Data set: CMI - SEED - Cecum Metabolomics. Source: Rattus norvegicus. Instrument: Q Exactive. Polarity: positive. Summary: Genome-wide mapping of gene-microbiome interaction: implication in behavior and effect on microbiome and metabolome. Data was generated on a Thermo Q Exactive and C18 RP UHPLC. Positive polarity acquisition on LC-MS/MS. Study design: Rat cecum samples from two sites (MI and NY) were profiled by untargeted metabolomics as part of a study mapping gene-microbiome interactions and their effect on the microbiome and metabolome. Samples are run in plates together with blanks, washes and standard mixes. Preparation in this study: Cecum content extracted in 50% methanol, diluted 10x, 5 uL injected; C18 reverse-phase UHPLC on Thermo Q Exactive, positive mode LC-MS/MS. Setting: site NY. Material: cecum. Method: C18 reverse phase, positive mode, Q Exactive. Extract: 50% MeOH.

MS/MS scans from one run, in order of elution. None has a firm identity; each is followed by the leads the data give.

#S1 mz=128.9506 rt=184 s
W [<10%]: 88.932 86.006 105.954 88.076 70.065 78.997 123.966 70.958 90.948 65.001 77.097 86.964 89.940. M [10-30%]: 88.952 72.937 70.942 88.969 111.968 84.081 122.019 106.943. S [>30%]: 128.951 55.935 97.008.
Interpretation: Reads as inorganic or metal-containing ion. Estimated probability 0.80.

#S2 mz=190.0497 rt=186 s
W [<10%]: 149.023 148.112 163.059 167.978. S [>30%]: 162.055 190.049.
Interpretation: C10H8NO3+; most likely C10H7NO3 as [M+H]+. No structure assigned. Estimated probability 0.88.
Ranked candidates for C10H7NO3 [M+H]+: Kynurenic acid, O=C(O)c1cc(=O)c2ccccc2[nH]1 (0.34) | not listed (0.66)
Peak assignments: 190.049 = C10H8NO3+ precursor | 162.055 = C9H8NO2+ (CO lost) | 149.023 = C8H5O3+ (C2H3N lost)

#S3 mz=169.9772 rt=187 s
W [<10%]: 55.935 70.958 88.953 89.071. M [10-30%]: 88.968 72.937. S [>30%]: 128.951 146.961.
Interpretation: Reads as inorganic or metal-containing ion. Estimated probability 0.80.

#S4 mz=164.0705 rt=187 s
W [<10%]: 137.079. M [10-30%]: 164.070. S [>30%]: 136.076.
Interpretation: Ion formula C9H10NO2+; adduct and structure open. This scan alone may not settle the call. Estimated probability 0.97.
Peak assignments: 164.070 = C9H10NO2+ precursor | 136.076 = C8H10NO+ (CO lost)

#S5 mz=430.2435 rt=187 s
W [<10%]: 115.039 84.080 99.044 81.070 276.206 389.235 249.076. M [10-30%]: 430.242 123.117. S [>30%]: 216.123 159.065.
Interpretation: [M+H]+ of C21H35NO8, probably COC(=O)CCC(=O)OCCN1C(C)(C)CC(OC(=O)CCC(=O)OC)CC1(C)C. Estimated probability 0.77.
Ranked candidates for C21H35NO8 [M+H]+: COC(=O)CCC(=O)OCCN1C(C)(C)CC(OC(=O)CCC(=O)OC)CC1(C)C (0.77) | not listed (0.23)
Peak assignments: 430.242 = C21H36NO8+ precursor | 216.123 = C10H18NO4+ | 159.065 = C7H11O4+ | 123.117 = C9H15+ | 115.039 = C5H7O3+ | 99.044 = C5H7O2+ | 84.080 = C5H10N+ tetrahydropyridinium (piperidine type) | 81.070 = C6H9+

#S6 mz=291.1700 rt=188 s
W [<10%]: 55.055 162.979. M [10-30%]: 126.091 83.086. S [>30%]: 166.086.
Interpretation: C16H23N2O3+; most likely C16H22N2O3 as [M+H]+. No structure assigned. Estimated probability 0.87.
Peak assignments: 166.086 = C9H12NO2+ (C7H11NO lost) | 126.091 = C7H12NO+ (C9H11NO2 lost) | 83.086 = C6H11+ | 55.055 = C4H7+

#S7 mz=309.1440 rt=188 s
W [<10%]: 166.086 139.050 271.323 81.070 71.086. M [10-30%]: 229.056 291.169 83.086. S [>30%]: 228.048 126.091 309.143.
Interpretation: Ion formula C15H21N2O5+; adduct and structure open. This scan alone may not settle the call. Some main peaks are unassigned, so the spectrum may be mixed.

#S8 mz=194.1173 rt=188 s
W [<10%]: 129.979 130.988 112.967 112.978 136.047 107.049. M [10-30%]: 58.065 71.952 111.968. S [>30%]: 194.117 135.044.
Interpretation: C11H16NO2+; most likely C11H16NO2 as [M]+. No structure assigned. Estimated probability 0.81.
Ranked candidates for C11H16NO2 [M]+: (4-carboxyphenyl)methyl-trimethylazanium, C[N+](C)(C)Cc1ccc(C(=O)O)cc1 (0.48) | (3-carboxyphenyl)methyl-trimethylazanium, C[N+](C)(C)Cc1cccc(C(=O)O)c1 (0.03) | not listed (0.49)
Peak assignments: 194.117 = C11H16NO2+ precursor | 135.044 = C8H7O2+ (C3H9N lost) | 58.065 = C3H8N+ (C8H8O2 lost)

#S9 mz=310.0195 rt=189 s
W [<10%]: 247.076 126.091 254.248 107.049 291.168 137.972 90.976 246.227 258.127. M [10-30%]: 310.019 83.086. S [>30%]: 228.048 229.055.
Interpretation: Tentative composition C13H12NO4S2+. Estimated probability 0.69.
Peak assignments: 310.019 = C13H12NO4S2+ precursor | 229.055 = C13H11NOS+• | 228.048 = C13H10NOS+ (H2O3S lost) | 107.049 = C7H7O+

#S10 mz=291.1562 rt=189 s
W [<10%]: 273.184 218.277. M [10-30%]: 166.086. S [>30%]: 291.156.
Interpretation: Tentative composition C15H24NaO4+. This scan alone may not settle the call.

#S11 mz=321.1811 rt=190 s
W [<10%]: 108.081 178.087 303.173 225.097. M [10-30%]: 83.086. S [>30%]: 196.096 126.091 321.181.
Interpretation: Tentative composition C17H25N2O4+. Estimated probability 0.81.
Peak assignments: 321.181 = C17H25N2O4+ precursor | 196.096 = C10H14NO3+ (C7H11NO lost) | 178.087 = C10H12NO2+ (C7H13NO2 lost) | 126.091 = C7H12NO+ (C10H13NO3 lost) | 108.081 = C7H10N+ | 83.086 = C6H11+

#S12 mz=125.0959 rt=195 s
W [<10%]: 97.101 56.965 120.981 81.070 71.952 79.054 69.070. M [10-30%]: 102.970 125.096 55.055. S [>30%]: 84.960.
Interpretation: C8H13O+; most likely C8H12O as [M+H]+. No structure assigned. Some main peaks are unassigned, so the spectrum may be mixed.

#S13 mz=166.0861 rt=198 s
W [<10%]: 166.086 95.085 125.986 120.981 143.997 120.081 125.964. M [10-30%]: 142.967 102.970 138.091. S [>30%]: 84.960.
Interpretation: Ion formula C9H12NO2+; adduct and structure open. Some main peaks are unassigned, so the spectrum may be mixed.

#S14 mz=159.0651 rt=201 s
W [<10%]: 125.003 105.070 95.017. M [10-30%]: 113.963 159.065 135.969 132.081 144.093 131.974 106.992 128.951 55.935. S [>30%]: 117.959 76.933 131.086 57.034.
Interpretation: Tentative composition C7H11O4+. This scan alone may not settle the call.

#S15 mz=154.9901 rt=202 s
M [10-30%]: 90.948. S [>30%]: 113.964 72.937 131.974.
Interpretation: Reads as inorganic or metal-containing ion. Estimated probability 0.80.

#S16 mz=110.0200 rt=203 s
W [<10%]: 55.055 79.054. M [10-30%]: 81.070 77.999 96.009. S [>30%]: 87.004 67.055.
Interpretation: Likely magnesium adduct ion: MgC2H4N3O+. This scan alone may not settle the call. Estimated probability 0.90.
